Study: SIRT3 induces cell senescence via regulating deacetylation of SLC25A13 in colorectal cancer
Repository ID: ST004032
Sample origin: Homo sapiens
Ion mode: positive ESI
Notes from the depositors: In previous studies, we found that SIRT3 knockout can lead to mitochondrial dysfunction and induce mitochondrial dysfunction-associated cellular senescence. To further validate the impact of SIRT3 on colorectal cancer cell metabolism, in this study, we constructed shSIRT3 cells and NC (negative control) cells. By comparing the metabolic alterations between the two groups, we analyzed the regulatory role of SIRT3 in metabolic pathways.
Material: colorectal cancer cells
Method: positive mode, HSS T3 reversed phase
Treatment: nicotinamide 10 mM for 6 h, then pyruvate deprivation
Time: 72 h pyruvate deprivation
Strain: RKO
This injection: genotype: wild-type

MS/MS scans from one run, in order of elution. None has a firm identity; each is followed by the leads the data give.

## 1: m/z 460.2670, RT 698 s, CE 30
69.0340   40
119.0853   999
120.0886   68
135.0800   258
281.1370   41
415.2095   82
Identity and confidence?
Small ions: 135.0800 C9H11O+, 119.0853 C9H11+. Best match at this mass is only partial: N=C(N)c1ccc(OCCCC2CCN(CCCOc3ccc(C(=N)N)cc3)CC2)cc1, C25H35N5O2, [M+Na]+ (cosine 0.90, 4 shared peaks).

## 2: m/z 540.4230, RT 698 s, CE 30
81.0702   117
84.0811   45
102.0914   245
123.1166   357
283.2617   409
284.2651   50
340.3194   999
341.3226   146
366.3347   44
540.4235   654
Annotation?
C31H58NO6+; most likely C31H57NO6 as [M+H]+. No structure assigned.

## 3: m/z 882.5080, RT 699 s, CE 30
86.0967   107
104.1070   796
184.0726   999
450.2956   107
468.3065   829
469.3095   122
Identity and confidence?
Small ions: 104.1070 C5H14NO+, 86.0967 C5H12N+. Possible markers: 104.1070 (choline).

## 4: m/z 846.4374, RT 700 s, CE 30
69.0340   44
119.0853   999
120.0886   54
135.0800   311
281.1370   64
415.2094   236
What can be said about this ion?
Best ion formula, uncertain: C48H64NO12+. This ion alone may not settle the call. (p = 0.67).
Peak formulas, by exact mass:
  69.0340 C4H5O+
  119.0853 C9H11+
  135.0800 C9H11O+

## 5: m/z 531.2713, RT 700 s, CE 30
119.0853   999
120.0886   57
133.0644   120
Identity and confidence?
Ranked ion formulas (unconfirmed): C33H39O6+ 0.78. If C33H39O6+: fragment formulas: 133.0644 C9H9O+, 119.0853 C9H11+.

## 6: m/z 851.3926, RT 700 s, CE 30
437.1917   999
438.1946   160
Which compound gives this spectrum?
Best ion formula, uncertain: C48H60NaO12+. A better scan would help confirm this. (p = 0.71).
Peak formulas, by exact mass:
  437.1917 C24H30NaO6+

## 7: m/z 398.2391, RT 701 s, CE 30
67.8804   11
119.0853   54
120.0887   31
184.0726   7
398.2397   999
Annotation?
Tentatively CC(C)(C)C(=O)Nc1cc(NC(=O)C(C)(C)C)cc(NC(=O)C(C)(C)C)c1 (C21H33N3O3, [M+Na]+). Class: Benzene and substituted derivatives. This ion alone may not settle the call. (p = 0.61).
Peak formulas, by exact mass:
  119.0853 C9H11+
  184.0726 C10H11NNaO+
  398.2397 C21H33N3NaO3+ precursor

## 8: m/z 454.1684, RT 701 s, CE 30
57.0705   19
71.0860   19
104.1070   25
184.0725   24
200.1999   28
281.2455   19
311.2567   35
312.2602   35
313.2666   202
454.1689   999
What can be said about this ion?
Small ions: 104.1070 C5H14NO+, 71.0860 C5H11+.

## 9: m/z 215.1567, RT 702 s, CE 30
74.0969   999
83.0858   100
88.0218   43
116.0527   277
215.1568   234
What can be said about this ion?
Likely 3-cyclohexyl-1,1-diethylthiourea, CCN(CC)C(=S)NC1CCCCC1 (C11H22N2S, [M+H]+). Class: Thioureas. (p = 0.77).
Chance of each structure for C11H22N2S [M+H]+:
  3-cyclohexyl-1,1-diethylthiourea, CCN(CC)C(=S)NC1CCCCC1: 77%
  none of these: 23%
Peak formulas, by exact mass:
  74.0969 C4H12N+ from *N(CC)CC
  83.0858 C6H11+ from *C1CCCCC1
  88.0218 C3H6NS+ loss of C8H17N
  116.0527 C5H10NS+ from *C(=S)N(CC)CC
  215.1568 C11H23N2S+ precursor

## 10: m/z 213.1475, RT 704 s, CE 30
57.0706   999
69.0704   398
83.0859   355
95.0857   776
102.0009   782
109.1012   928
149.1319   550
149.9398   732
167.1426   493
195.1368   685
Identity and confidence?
Neutral losses: H2O to 195.1368, CH2O2 to 167.1426, CH2O2 + H2O to 149.1319. Small ions: 167.1426 C11H19O+, 149.1319 C11H17+, 109.1012 C8H13+, 95.0857 C7H11+, 83.0859 C6H11+, 69.0704 C5H9+.

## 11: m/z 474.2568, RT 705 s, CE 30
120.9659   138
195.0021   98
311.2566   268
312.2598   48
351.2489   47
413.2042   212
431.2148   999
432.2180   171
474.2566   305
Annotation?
Ion formula C21H42NNaO7P+; adduct and structure open.

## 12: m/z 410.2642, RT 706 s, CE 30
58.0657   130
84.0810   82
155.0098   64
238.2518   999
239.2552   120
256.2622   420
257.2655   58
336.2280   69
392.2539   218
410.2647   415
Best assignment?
Ion formula C19H41NO6P+; adduct and structure open.

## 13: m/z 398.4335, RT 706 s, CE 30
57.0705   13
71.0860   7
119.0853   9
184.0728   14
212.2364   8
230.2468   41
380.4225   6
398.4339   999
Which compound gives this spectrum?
Small ions: 119.0853 C9H11+, 71.0860 C5H11+.

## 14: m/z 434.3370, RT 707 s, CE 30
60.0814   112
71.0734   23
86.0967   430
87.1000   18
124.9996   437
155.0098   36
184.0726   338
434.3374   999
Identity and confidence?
C23H49NO4P+; most likely C23H48NO4P as [M+H]+. No structure assigned. Class: Organonitrogen compounds. (p = 0.82).
Chance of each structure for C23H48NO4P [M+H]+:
  oleylphosphocholine, CCCCCCCCC=CCCCCCCCCOP(=O)([O-])OCC[N+](C)(C)C: 30%
  none of these: 70%
Peak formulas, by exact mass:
  60.0814 C3H10N+
  86.0967 C5H12N+
  124.9996 C2H6O4P+
  184.0726 C5H15NO4P+
  434.3374 C23H49NO4P+ precursor

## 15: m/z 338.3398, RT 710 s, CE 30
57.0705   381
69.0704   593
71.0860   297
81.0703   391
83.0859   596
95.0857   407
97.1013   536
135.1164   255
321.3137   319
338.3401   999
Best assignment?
C22H44NO+; most likely C22H43NO as [M+H]+. No structure assigned. Class: Fatty Acyls. (p = 0.94).
Peak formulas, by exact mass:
  57.0705 C4H9+
  69.0704 C5H9+
  71.0860 C5H11+
  81.0703 C6H9+
  83.0859 C6H11+
  95.0857 C7H11+
  97.1013 C7H13+
  135.1164 C10H15+
  338.3401 C22H44NO+ precursor

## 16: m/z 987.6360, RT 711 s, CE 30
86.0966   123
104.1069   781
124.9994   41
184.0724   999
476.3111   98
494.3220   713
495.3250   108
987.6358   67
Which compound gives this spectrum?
Best ion formula, uncertain: C48H97N2O14P2+. Class: Glycerophospholipids. (p = 0.88).
Peak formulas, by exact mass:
  86.0966 C5H12N+
  104.1069 C5H14NO+
  124.9994 C2H6O4P+
  184.0724 C5H15NO4P+
  987.6358 C48H97N2O14P2+ precursor

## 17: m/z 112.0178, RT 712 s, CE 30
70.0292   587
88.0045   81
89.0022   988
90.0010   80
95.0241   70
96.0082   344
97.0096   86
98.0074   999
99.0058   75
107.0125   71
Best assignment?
No confident match or formula.

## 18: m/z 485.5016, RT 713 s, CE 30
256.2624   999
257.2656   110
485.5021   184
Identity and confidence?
Ranked ion formulas (unconfirmed): C30H65N2O2+ 0.89. The first would be C30H64N2O2 as [M+H]+.

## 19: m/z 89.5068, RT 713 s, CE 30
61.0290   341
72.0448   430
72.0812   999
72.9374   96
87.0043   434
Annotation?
Unassigned.

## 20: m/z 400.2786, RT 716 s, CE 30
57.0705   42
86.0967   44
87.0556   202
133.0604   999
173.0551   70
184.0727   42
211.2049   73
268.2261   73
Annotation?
Tentatively CCCCCCCCCCCCCC(=O)NCC(=O)NC(CC(N)=O)C(=O)O or a related isomer (C20H37N3O5, [M+H]+). Class: Carboxylic acids and derivatives. (p = 0.68).
Chance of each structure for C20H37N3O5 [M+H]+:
  CCCCCCCCCCCCCC(=O)NCC(=O)NC(CC(N)=O)C(=O)O: 68%
  none of these: 32%
Peak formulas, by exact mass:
  57.0705 C4H9+
  86.0967 C5H12N+
  87.0556 C3H7N2O+
  133.0604 C4H9N2O3+
  173.0551 C6H9N2O4+
  211.2049 C14H27O+ loss of C6H11N3O4
  268.2261 C16H30NO2+ loss of C4H8N2O3

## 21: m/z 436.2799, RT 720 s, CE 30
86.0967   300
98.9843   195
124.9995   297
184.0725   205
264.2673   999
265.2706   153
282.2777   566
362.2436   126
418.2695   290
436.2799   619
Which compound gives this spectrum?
Ion formula C21H43NO6P+; adduct and structure open.

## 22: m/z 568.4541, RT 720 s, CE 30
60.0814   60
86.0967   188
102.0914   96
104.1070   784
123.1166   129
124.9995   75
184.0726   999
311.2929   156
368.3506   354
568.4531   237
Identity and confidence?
Small ions: 123.1166 C9H15+, 104.1070 C5H14NO+, 102.0914 C5H12NO+, 86.0967 C5H12N+, 60.0814 C3H10N+. Possible markers: 104.1070 (choline). The spectrum may be mixed.

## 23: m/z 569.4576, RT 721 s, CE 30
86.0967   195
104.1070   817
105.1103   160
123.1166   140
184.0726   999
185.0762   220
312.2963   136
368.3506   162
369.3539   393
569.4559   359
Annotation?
Small ions: 123.1166 C9H15+, 104.1070 C5H14NO+, 86.0967 C5H12N+. Possible markers: 104.1070 (choline). The spectrum may be mixed.

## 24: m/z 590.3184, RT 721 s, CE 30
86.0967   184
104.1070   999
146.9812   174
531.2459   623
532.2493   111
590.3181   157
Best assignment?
A weak lead: LPC 22:6, C30H50NO7P, [M+Na]+. (p = 0.69).
Peak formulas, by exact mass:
  86.0967 C5H12N+
  104.1070 C5H14NO+
  146.9812 C2H5NaO4P+
  531.2459 C27H41NaO7P+ loss of C3H9N
  590.3181 C30H50NNaO7P+ precursor

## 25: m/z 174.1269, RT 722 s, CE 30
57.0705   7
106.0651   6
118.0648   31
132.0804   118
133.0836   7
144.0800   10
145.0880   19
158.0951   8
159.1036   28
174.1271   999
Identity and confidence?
Likely 2,2,4-Trimethyl-1,2-dihydroquinoline, CC1=CC(C)(C)Nc2ccccc21 (C12H15N, [M+H]+). Class: Quinolines and derivatives. (p = 0.87).
Chance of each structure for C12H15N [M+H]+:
  2,2,4-Trimethyl-1,2-dihydroquinoline, CC1=CC(C)(C)Nc2ccccc21: 87%
  none of these: 13%
Peak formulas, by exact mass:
  57.0705 C4H9+ loss of C8H7N
  106.0651 C7H8N+ loss of C5H8
  118.0648 C8H8N+ loss of C4H8
  132.0804 C9H10N+ loss of C3H6
  144.0800 C10H10N+ loss of C2H6
  145.0880 C10H11N+•
  159.1036 C11H13N+•
  174.1271 C12H16N+ precursor

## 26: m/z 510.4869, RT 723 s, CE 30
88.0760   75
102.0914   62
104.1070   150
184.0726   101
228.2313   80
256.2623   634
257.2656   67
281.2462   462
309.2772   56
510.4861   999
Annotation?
Small ions: 104.1070 C5H14NO+, 102.0914 C5H12NO+, 88.0760 C4H10NO+. Possible markers: 104.1070 (choline).

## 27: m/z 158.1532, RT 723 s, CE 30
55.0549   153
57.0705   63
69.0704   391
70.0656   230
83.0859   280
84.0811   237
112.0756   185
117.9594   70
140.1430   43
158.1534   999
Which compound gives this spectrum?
C9H20NO+; most likely C9H19NO as [M+H]+. No structure assigned. (p = 0.72).
Peak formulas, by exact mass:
  55.0549 C4H7+ loss of C5H13NO
  57.0705 C4H9+ loss of C5H11NO
  69.0704 C5H9+ loss of C4H11NO
  70.0656 C4H8N+ loss of C5H12O
  83.0859 C6H11+ loss of C3H9NO
  84.0811 C5H10N+ loss of C4H10O
  140.1430 C9H18N+ loss of H2O
  158.1534 C9H20NO+ precursor

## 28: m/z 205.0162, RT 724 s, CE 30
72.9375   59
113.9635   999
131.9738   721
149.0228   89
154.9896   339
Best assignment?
Likely inorganic or metal-containing ion. (p = 0.80)

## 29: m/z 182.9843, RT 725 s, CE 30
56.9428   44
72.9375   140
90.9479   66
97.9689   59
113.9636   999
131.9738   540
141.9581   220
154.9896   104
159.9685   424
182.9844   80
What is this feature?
Likely inorganic or metal-containing ion. (p = 0.80)

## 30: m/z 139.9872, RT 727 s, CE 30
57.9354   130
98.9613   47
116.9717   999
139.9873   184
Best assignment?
Likely inorganic or metal-containing ion. (p = 0.80)

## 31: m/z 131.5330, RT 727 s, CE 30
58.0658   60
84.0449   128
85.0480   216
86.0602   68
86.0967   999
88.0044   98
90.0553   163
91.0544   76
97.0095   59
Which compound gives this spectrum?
Unassigned.

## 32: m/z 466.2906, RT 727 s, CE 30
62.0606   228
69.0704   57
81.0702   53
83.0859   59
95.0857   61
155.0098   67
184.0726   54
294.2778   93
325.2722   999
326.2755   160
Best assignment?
Ion formula C22H45NO7P+; adduct and structure open.

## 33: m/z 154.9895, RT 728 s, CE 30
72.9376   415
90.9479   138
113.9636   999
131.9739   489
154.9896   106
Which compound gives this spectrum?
Likely inorganic or metal-containing ion. (p = 0.80)

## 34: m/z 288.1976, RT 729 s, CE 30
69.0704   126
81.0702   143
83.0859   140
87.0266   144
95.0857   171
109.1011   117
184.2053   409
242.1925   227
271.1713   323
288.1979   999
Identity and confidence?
Tentatively 2-undecyl-1,3-thiazolidine-4-carboxylic Acid, CCCCCCCCCCCC1NC(C(=O)O)CS1 or a related isomer (C15H29NO2S, [M+H]+). Class: Carboxylic acids and derivatives. (p = 0.57).
Chance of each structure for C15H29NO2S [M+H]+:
  2-undecyl-1,3-thiazolidine-4-carboxylic Acid, CCCCCCCCCCCC1NC(C(=O)O)CS1: 57%
  2-undecan-2-yl-1,3-thiazolidine-4-carboxylic acid, CCCCCCCCCC(C)C1NC(C(=O)O)CS1: 10%
  none of these: 33%
Peak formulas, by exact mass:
  69.0704 C5H9+
  81.0702 C6H9+
  83.0859 C6H11+
  87.0266 C4H7S+
  95.0857 C7H11+ loss of C8H19NO2S
  109.1011 C8H13+ loss of C7H17NO2S
  184.2053 C12H26N+ loss of C3H4O2S
  288.1979 C15H30NO2S+ precursor
